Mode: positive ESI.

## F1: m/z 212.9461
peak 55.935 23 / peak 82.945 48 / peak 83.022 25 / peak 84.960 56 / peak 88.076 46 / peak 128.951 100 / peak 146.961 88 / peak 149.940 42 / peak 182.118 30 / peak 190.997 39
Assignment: Reads as inorganic or metal-containing ion. It comes off at 0.2 min.

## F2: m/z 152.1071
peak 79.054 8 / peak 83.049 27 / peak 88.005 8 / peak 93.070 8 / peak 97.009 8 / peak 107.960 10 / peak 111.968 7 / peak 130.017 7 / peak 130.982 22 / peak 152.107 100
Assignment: Best ion formula, uncertain: C9H14NO+. It comes off at 0.3 min.

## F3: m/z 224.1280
peak 113.964 7 / peak 155.975 21 / peak 159.969 8 / peak 164.109 9 / peak 177.956 16 / peak 184.969 22 / peak 192.102 100 = C11H14NO2+ (CH4O lost) / peak 193.105 16 / peak 200.976 15 / peak 224.128 11 = C12H18NO3+ precursor
Assignment: The ion is C12H18NO3+. A better scan would help confirm this. It comes off at 0.3 min.

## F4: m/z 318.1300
peak 163.099 16 = C10H13NO+• / peak 200.109 4 / peak 228.103 5 = C14H14NO2+ (C3H6O3 lost) / peak 262.111 3 / peak 272.091 46 = C15H14NO4+ (C2H6O lost) / peak 273.099 11 = C15H15NO4+• / peak 274.110 3 = C15H16NO4+ (C2H4O lost) / peak 290.101 65 = C15H16NO5+ (C2H4 lost) / peak 291.109 13 = C15H17NO5+• / peak 318.133 100 = C17H20NO5+ precursor
Assignment: Likely formula C17H19NO5 ([M+H]+, ion C17H20NO5+). It comes off at 0.6 min.

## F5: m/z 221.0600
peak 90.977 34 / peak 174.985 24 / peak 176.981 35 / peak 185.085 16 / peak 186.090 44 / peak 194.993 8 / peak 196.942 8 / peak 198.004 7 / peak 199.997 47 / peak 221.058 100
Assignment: Best ion formula, uncertain: C10H10ClN4+. A better scan would help confirm this. It comes off at 0.8 min.

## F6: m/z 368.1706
peak 131.034 21 = C5H7O4+ / peak 145.049 16 = C6H9O4+ / peak 159.065 100 = C7H11O4+ / peak 164.107 41 = C10H14NO+ / peak 272.091 25 = C15H14NO4+ (C3H12O3 lost) / peak 304.117 26 = C16H18NO5+ (C2H8O2 lost) / peak 318.133 19 = C17H20NO5+ (CH6O2 lost) / peak 350.159 54 = C18H24NO6+ (H2O lost) / peak 351.162 15 / peak 368.170 13 = C18H26NO7+ precursor
Assignment: Likely formula C18H25NO7 ([M+H]+, ion C18H26NO7+). It comes off at 1.7 min.

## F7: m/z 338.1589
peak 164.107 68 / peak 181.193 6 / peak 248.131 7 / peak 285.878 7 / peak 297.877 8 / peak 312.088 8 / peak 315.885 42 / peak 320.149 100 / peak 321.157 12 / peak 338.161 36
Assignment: Mass differences fit H2O to 320.149. No formula scored well. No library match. It comes off at 1.8 min.

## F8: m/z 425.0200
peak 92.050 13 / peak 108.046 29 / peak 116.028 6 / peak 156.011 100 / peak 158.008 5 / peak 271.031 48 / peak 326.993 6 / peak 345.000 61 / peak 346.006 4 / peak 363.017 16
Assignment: No formula scored well. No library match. It comes off at 2.0 min.

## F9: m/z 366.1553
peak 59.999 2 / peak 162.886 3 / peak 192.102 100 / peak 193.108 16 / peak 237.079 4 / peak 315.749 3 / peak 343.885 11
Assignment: Tentative formulas, best first: C18H24NO7+, score 0.32. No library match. It comes off at 2.1 min.

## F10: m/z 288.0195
peak 68.050 5 = C4H6N+ / peak 92.049 23 = C6H6N+ (C4H5ClN2O3S lost) / peak 108.044 47 = C6H6NO+ (C4H5ClN2O2S lost) / peak 109.048 8 / peak 110.060 4 = C6H8NO+ (C4H3ClN2O2S lost) / peak 132.014 5 / peak 156.011 100 = C6H6NO2S+ (C4H5ClN2O lost) / peak 157.015 19 / peak 158.007 27 / peak 288.019 5 = C10H11ClN3O3S+ precursor
Assignment: [M+H]+ of C10H10ClN3O3S; best candidate, uncertain: Cc1onc(NS(=O)(=O)c2ccc(N)cc2)c1Cl. It comes off at 2.2 min.
Chance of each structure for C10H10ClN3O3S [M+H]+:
- Cc1onc(NS(=O)(=O)c2ccc(N)cc2)c1Cl 0.67
- something else 0.33

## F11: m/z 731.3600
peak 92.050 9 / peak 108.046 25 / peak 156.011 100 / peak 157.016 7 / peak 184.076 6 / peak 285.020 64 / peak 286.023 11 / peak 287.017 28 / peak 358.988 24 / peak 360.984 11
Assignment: No formula scored well. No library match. It comes off at 2.3 min.

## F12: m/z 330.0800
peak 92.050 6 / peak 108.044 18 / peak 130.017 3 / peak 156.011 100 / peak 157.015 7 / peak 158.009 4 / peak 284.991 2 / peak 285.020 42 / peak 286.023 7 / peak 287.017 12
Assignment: Tentative formulas, best first: C17H16NO4S+, score 0.35. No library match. It comes off at 2.3 min.

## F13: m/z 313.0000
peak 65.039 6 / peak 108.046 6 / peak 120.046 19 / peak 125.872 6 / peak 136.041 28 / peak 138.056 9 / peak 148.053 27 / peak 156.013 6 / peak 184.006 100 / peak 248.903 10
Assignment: No formula scored well. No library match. It comes off at 2.3 min.

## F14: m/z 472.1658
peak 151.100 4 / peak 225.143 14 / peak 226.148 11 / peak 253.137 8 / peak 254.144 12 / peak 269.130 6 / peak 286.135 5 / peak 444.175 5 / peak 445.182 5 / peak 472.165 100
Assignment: Tentative formulas, best first: C22H31KN3O4S+, score 0.54; C25H25F3N3OS+, score 0.45. The first would be C22H31N3O4S as [M+K]+. If C22H31KN3O4S+: main product ions: 444.175 C21H31KN3O3S+, 225.143 C12H21N2S+. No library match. It comes off at 2.7 min.

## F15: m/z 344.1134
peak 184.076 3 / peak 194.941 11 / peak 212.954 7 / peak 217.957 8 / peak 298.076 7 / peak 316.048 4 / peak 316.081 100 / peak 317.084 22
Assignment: Mass differences fit C2H4 to 316.081. Tentative formulas, best first: C18H18NO6+, score 0.26. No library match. It comes off at 3.1 min.

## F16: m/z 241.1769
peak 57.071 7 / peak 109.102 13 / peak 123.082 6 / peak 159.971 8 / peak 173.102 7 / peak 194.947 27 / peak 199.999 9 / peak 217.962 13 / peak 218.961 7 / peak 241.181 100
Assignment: No formula scored well. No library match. It comes off at 3.3 min.

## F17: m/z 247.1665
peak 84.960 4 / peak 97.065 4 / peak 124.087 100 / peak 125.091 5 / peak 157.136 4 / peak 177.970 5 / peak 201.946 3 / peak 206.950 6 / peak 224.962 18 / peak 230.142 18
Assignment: The ion at 124.087 would be the monomer if this is a proton-bound dimer. No formula scored well. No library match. It comes off at 3.4 min.

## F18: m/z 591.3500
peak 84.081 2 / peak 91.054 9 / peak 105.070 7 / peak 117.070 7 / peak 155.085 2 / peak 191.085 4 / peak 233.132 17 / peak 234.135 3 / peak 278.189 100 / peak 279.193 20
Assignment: No formula scored well. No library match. It comes off at 3.5 min.

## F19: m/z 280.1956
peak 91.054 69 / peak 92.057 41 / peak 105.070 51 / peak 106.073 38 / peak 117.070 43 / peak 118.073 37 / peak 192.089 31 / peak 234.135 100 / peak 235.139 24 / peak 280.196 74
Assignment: No formula scored well. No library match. It comes off at 3.5 min.

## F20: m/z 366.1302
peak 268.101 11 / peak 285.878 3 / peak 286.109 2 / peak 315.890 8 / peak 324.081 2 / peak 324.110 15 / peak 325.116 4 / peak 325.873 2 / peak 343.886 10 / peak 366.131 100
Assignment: The ion is C19H21NNaO5+. Another ion of the same compound would help confirm this. It comes off at 4.2 min.

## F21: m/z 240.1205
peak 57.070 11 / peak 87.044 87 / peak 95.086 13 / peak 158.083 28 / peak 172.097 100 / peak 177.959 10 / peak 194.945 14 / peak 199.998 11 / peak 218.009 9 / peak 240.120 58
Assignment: No formula scored well. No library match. It comes off at 4.2 min.

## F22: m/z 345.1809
peak 268.070 5 / peak 268.096 100 = C16H14NO3+ (C3H11NO lost) / peak 269.100 20 / peak 286.106 51 = C16H16NO4+ (C3H9N lost) / peak 287.110 10 / peak 298.106 25 / peak 299.110 10 / peak 300.122 13 = C17H18NO4+ (C2H7N lost) / peak 316.117 15 / peak 317.126 5
Assignment: Best ion formula, uncertain: C19H25N2O4+. A better scan would help confirm this. It comes off at 4.2 min.
Chance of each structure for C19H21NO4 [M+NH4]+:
- CC(C)OC(=O)c1cc2cc3c4c(c2oc1=O)CCCN4CCC3 0.31
- something else 0.69

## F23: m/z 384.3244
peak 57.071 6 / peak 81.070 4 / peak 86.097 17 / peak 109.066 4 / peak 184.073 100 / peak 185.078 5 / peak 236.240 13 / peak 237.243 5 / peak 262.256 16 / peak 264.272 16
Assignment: No formula scored well. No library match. It comes off at 5.0 min.

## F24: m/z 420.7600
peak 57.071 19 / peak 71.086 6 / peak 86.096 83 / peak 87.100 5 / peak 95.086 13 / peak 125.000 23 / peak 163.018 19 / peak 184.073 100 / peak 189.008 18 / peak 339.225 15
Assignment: No formula scored well. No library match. It comes off at 5.2 min.

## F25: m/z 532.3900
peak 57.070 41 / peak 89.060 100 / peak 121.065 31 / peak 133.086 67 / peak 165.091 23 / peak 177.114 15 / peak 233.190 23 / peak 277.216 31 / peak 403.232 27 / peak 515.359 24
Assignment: No formula scored well. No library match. It comes off at 5.2 min.

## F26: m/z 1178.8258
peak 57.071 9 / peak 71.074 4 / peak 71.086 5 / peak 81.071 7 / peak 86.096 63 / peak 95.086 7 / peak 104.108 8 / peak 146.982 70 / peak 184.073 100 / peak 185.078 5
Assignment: No formula scored well. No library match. It comes off at 5.3 min.

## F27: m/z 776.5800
peak 67.055 3 / peak 86.096 14 = C5H12N+ / peak 125.001 4 / peak 146.982 8 / peak 184.050 3 / peak 184.073 100 = C5H15NO4P+ / peak 185.077 15 / peak 186.078 7 / peak 385.282 5
Assignment: Best ion formula, uncertain: C42H83NO9P+. It comes off at 5.8 min.

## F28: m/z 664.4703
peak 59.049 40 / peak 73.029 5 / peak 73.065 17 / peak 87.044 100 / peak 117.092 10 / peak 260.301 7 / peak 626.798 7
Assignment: Tentative formulas, best first: C38H67NO6P+, score 0.44. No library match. It comes off at 5.9 min.

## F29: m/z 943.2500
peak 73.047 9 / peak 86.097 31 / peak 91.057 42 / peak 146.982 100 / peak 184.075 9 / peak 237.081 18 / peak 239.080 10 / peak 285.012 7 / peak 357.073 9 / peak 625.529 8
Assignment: No formula scored well. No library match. It comes off at 6.0 min.

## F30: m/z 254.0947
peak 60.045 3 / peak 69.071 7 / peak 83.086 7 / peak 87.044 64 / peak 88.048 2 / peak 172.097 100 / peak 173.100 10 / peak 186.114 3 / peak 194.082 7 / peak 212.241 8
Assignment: No formula scored well. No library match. It comes off at 6.2 min.

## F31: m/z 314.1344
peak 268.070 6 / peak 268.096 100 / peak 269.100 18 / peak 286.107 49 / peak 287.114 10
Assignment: Tentative formulas, best first: C11H25NO7P+, score 0.10. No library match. It comes off at 6.2 min.

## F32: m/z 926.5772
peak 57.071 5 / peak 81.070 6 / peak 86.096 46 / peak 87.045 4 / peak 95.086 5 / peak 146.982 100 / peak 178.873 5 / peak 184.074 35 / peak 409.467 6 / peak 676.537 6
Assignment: No formula scored well. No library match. It comes off at 6.4 min.

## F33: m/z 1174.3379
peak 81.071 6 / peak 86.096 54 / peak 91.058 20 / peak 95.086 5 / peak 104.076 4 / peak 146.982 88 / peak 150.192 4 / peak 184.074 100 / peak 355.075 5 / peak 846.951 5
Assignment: No formula scored well. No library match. It comes off at 6.5 min.

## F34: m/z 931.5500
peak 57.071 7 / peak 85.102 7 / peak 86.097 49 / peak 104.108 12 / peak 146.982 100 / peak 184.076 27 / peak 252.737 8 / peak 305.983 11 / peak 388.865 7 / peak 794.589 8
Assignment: No formula scored well. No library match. It comes off at 6.7 min.

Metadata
Mass spectrometer: Q Exactive
Preparation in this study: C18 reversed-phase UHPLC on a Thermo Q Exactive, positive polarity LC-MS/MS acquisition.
Method: C18 RP-UHPLC, positive mode, Q Exactive
Run type: standard
Project: ONR HumanStudy
